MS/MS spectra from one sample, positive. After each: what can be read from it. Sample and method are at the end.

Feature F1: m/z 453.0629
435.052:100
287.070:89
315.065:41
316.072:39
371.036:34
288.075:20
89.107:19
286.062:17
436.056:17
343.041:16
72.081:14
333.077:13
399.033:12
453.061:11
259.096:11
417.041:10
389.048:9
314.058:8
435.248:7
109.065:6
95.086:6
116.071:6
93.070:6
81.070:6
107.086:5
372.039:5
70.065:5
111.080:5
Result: C23H17O8S+; most likely C23H16O8S as [M+H]+. No structure assigned. Estimated probability 0.75. RT 3.9 min.
Assigned peaks: 93.070 C7H9+; 109.065 C7H9O+; 286.062 C19H10O3+•; 287.070 C19H11O3+; 315.065 C20H11O4+; 316.072 C20H12O4+•; 343.041 C21H11O3S+; 389.048 C22H13O5S+ loss of CH2O2 + H2O; 417.041 C23H13O6S+ loss of 2 H2O; 435.052 C23H15O7S+ loss of H2O; 453.061 precursor

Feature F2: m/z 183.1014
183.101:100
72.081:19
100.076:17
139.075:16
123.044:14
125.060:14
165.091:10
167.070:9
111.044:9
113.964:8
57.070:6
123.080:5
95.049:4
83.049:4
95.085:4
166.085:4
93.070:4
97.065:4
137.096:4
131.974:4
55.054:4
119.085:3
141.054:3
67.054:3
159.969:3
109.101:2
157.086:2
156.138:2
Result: Composition C10H15O3+; not identified further. Estimated probability 0.98. RT 3.9 min.
Assigned peaks: 55.054 C4H7+; 57.070 C4H9+; 67.054 C5H7+; 83.049 C5H7O+; 93.070 C7H9+ loss of C3H6O3; 95.049 C6H7O+ loss of C4H8O2; 95.085 C7H11+ loss of C3H4O3; 97.065 C6H9O+ loss of C4H6O2; 109.101 C8H13+ loss of C2H2O3; 111.044 C6H7O2+ loss of C4H8O; 119.085 C9H11+ loss of CH2O2 + H2O; 123.044 C7H7O2+ loss of C3H8O; 123.080 C8H11O+ loss of C2H4O2; 125.060 C7H9O2+ loss of C3H6O; 137.096 C9H13O+ loss of CH2O2; 139.075 C8H11O2+ loss of C2H4O; 141.054 C7H9O3+ loss of C3H6; 157.086 C8H13O3+ loss of C2H2; 165.091 C10H13O2+ loss of H2O; 167.070 C9H11O3+ loss of CH4; 183.101 precursor

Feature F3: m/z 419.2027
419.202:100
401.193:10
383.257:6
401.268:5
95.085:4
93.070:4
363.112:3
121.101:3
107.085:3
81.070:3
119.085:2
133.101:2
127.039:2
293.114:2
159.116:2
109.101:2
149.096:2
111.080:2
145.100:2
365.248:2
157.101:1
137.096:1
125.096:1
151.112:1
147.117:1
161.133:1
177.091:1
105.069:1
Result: Neutral losses: H2O to 401.193. Fragments with one fitting formula: 159.116 C12H15+, 157.101 C12H13+, 151.112 C10H15O+, 149.096 C10H13O+, 147.117 C11H15+, 145.100 C11H13+, 137.096 C9H13O+, 133.101 C10H13+, 127.039 C6H7O3+, 125.096 C8H13O+, 119.085 C9H11+, 111.080 C7H11O+, 109.101 C8H13+, 107.085 C8H11+, 105.069 C8H9+, 95.085 C7H11+, 93.070 C7H9+, 81.070 C6H9+. RT 3.9 min.

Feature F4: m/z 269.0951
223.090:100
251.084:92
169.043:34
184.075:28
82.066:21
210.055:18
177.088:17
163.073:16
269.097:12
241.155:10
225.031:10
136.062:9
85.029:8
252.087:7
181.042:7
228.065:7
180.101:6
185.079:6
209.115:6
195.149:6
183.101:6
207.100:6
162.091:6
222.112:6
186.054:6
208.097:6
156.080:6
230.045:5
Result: Tentative composition C12H17N2O3S+. This spectrum alone may not be enough to confirm it. Estimated probability 0.70. RT 3.9 min.
Assigned peaks: 156.080 C11H10N+; 162.091 C10H12NO+; 169.043 C7H9N2OS+; 180.101 C10H14NO2+ loss of C2H3NOS; 181.042 C8H9N2OS+ loss of C4H8O2; 183.101 C10H15O3+ loss of C2H2N2S; 184.075 C12H10NO+ loss of H7NO2S; 186.054 C11H8NO2+ loss of CH9NOS; 208.097 C11H14NO3+ loss of CH3NS; 222.112 C12H16NO3+ loss of HNS; 223.090 C11H15N2OS+ loss of CH2O2; 251.084 C12H15N2O2S+ loss of H2O; 269.097 precursor

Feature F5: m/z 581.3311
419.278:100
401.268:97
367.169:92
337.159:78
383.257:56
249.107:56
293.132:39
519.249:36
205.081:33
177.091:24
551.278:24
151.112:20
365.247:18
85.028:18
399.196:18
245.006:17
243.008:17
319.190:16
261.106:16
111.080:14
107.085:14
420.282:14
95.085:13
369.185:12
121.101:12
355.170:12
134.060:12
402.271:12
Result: Composition C31H49O10+; not identified further. RT 4.0 min.

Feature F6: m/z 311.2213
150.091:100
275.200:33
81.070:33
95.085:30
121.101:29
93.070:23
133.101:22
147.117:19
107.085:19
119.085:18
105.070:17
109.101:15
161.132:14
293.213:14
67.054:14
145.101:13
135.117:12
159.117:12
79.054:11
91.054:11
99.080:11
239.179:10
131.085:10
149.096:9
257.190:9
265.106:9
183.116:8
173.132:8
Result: Composition C18H31O4+; not identified further. Estimated probability 1.00. RT 4.0 min.
Assigned peaks: 67.054 C5H7+; 79.054 C6H7+; 81.070 C6H9+; 91.054 C7H7+; 93.070 C7H9+; 95.085 C7H11+; 99.080 C6H11O+; 105.070 C8H9+; 107.085 C8H11+; 109.101 C8H13+; 119.085 C9H11+; 131.085 C10H11+; 133.101 C10H13+; 135.117 C10H15+; 145.101 C11H13+; 147.117 C11H15+; 149.096 C10H13O+; 159.117 C12H15+; 161.132 C12H17+; 239.179 C18H23+ loss of H8O4; 257.190 C18H25O+ loss of 3 H2O; 275.200 C18H27O2+ loss of 2 H2O

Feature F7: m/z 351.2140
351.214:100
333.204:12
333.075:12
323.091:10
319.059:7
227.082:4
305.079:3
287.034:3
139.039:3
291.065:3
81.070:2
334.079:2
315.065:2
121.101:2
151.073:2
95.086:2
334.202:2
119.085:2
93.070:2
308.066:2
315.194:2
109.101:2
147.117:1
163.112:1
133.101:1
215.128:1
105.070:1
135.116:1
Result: Tentative composition C18H32NaO5+. This scan alone may not settle the call. RT 4.0 min.

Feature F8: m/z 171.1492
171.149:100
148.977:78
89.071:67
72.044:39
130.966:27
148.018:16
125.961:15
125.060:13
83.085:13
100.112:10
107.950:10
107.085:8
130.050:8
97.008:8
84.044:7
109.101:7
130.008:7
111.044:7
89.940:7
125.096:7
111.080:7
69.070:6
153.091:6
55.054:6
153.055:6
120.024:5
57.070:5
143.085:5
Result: Tentative composition C9H19N2O+. RT 4.0 min.

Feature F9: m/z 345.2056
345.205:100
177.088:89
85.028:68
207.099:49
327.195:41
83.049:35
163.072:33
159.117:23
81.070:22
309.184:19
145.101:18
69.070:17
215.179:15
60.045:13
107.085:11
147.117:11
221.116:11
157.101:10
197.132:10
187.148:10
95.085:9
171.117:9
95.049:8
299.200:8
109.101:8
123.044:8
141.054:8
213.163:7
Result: Composition C21H29O4+; not identified further. This scan alone may not settle the call. Estimated probability 0.98. RT 4.0 min.
Assigned peaks: 69.070 C5H9+; 81.070 C6H9+; 83.049 C5H7O+; 85.028 C4H5O2+; 95.049 C6H7O+; 95.085 C7H11+; 107.085 C8H11+; 109.101 C8H13+; 123.044 C7H7O2+; 141.054 C7H9O3+; 145.101 C11H13+; 147.117 C11H15+; 157.101 C12H13+; 159.117 C12H15+; 171.117 C13H15+; 187.148 C14H19+; 197.132 C15H17+; 213.163 C16H21+; 215.179 C16H23+; 299.200 C20H27O2+ loss of CH2O2; 309.184 C21H25O2+ loss of 2 H2O; 327.195 C21H27O3+ loss of H2O; 345.205 precursor

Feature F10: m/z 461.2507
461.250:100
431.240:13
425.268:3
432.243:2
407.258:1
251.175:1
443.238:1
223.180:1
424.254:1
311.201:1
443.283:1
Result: Tentative composition C24H38NaO7+. This scan alone may not settle the call. Estimated probability 0.81. RT 4.0 min.
Assigned peaks: 431.240 C23H36NaO6+ loss of CH2O; 443.238 C24H36NaO6+ loss of H2O; 461.250 precursor

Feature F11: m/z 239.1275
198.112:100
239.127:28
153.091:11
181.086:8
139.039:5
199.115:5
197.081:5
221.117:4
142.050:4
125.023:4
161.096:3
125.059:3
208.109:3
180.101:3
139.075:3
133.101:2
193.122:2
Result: C13H19O4+; most likely C13H18O4 as [M+H]+. No structure assigned. Much of the strong signal is not assigned to this ion. RT 4.0 min.

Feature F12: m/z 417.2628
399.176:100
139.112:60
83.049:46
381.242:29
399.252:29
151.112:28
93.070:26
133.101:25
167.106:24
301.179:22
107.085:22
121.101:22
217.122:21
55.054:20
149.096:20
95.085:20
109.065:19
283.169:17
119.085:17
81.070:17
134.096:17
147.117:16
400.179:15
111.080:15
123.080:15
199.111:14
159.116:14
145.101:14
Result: Tentative composition C25H37O5+. Estimated probability 0.81. RT 4.0 min.
Assigned peaks: 55.054 C4H7+; 81.070 C6H9+; 83.049 C5H7O+; 93.070 C7H9+; 95.085 C7H11+; 107.085 C8H11+; 109.065 C7H9O+; 111.080 C7H11O+; 119.085 C9H11+; 123.080 C8H11O+; 133.101 C10H13+; 139.112 C9H15O+; 145.101 C11H13+; 147.117 C11H15+; 149.096 C10H13O+; 151.112 C10H15O+; 159.116 C12H15+; 167.106 C10H15O2+; 199.111 C14H15O+; 217.122 C14H17O2+; 283.169 C19H23O2+; 301.179 C19H25O3+; 381.242 C25H33O3+ loss of 2 H2O; 399.252 C25H35O4+ loss of H2O

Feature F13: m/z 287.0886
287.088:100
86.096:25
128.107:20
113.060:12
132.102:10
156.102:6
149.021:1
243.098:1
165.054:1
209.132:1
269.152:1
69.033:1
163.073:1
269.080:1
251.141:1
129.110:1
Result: Fragments with one fitting formula: 156.102 C8H14NO2+, 132.102 C6H14NO2+, 128.107 C7H14NO+, 113.060 C6H9O2+, 86.096 C5H12N+. RT 4.1 min.

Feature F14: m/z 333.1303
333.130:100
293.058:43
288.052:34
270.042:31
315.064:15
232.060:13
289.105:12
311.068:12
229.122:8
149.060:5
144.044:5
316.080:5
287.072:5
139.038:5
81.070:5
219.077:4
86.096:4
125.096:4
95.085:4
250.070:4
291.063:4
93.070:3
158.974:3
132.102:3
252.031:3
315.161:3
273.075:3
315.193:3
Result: Tentative composition C16H22NaO6+. This scan alone may not settle the call. Much of the strong signal is not assigned to this ion. RT 4.1 min.

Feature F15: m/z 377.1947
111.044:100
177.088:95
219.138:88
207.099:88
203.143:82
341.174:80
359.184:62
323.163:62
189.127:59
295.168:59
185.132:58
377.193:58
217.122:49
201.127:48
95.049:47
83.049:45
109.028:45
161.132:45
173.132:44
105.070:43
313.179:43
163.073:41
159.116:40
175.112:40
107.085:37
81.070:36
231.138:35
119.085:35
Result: C21H29O6+; most likely C21H28O6 as [M+H]+. No structure assigned. Estimated probability 0.83. RT 4.1 min.
Assigned peaks: 81.070 C6H9+; 83.049 C5H7O+; 95.049 C6H7O+; 105.070 C8H9+; 107.085 C8H11+; 109.028 C6H5O2+; 111.044 C6H7O2+; 119.085 C9H11+; 159.116 C12H15+; 161.132 C12H17+; 173.132 C13H17+; 175.112 C12H15O+; 185.132 C14H17+; 189.127 C13H17O+; 201.127 C14H17O+; 203.143 C14H19O+; 217.122 C14H17O2+; 219.138 C14H19O2+; 231.138 C15H19O2+; 295.168 C20H23O2+ loss of CH6O4; 313.179 C20H25O3+ loss of CH2O2 + H2O; 323.163 C21H23O3+ loss of 3 H2O; 341.174 C21H25O4+ loss of 2 H2O; 359.184 C21H27O5+ loss of H2O; 377.193 precursor

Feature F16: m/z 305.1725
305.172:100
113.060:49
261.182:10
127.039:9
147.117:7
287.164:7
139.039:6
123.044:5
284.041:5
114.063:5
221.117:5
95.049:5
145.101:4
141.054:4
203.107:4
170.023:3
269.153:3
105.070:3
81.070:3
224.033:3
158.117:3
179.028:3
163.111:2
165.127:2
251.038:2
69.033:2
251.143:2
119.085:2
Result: Neutral losses: CO2 to 261.182. Fragments with one fitting formula: 158.117 C8H16NO2+, 147.117 C11H15+, 145.101 C11H13+, 141.054 C7H9O3+, 139.039 C7H7O3+, 127.039 C6H7O3+, 123.044 C7H7O2+, 113.060 C6H9O2+, 105.070 C8H9+, 95.049 C6H7O+, 81.070 C6H9+. RT 4.1 min.

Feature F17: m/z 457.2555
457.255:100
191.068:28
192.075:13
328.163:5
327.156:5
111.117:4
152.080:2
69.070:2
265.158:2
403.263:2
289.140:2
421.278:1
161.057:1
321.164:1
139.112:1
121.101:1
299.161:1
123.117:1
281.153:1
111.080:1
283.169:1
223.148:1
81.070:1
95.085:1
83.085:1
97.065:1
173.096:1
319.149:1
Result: C25H38NaO6+; most likely C25H38O6 as [M+Na]+. No structure assigned. Estimated probability 0.80. RT 4.1 min.
Assigned peaks: 69.070 C5H9+; 111.117 C8H15+; 139.112 C9H15O+; 161.057 C8H10NaO2+; 191.068 C9H12NaO3+; 289.140 C15H22NaO4+; 327.156 C18H24NaO4+; 328.163 C18H25NaO4+•; 457.255 precursor

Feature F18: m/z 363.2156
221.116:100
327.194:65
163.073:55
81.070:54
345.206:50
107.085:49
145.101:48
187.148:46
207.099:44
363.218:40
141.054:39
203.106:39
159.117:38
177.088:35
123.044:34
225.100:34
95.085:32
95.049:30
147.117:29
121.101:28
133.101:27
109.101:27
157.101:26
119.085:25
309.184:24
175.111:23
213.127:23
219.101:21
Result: C21H31O5+; most likely C21H30O5 as [M+H]+. No structure assigned. Estimated probability 0.84. RT 4.1 min.
Assigned peaks: 81.070 C6H9+; 95.049 C6H7O+; 95.085 C7H11+; 107.085 C8H11+; 109.101 C8H13+; 119.085 C9H11+; 123.044 C7H7O2+; 133.101 C10H13+; 141.054 C7H9O3+; 145.101 C11H13+; 147.117 C11H15+; 157.101 C12H13+; 159.117 C12H15+; 175.111 C12H15O+; 187.148 C14H19+; 203.106 C13H15O2+; 213.127 C15H17O+; 219.101 C13H15O3+; 221.116 C13H17O3+; 309.184 C21H25O2+ loss of 3 H2O; 327.194 C21H27O3+ loss of 2 H2O; 345.206 C21H29O4+ loss of H2O; 363.218 precursor

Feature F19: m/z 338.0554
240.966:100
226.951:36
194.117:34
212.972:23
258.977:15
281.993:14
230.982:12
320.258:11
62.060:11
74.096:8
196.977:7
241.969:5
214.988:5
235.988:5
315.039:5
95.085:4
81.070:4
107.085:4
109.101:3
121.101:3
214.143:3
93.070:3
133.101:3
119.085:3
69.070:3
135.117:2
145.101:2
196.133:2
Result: Reads as inorganic or metal-containing ion. This scan alone may not settle the call. Estimated probability 0.78. RT 4.1 min.

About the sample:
Source: Alternaria
Instrument: Q Exactive
This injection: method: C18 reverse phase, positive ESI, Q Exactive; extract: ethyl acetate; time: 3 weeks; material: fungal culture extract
Data set: Chemical and Genetic Fungal Diversity
MassIVE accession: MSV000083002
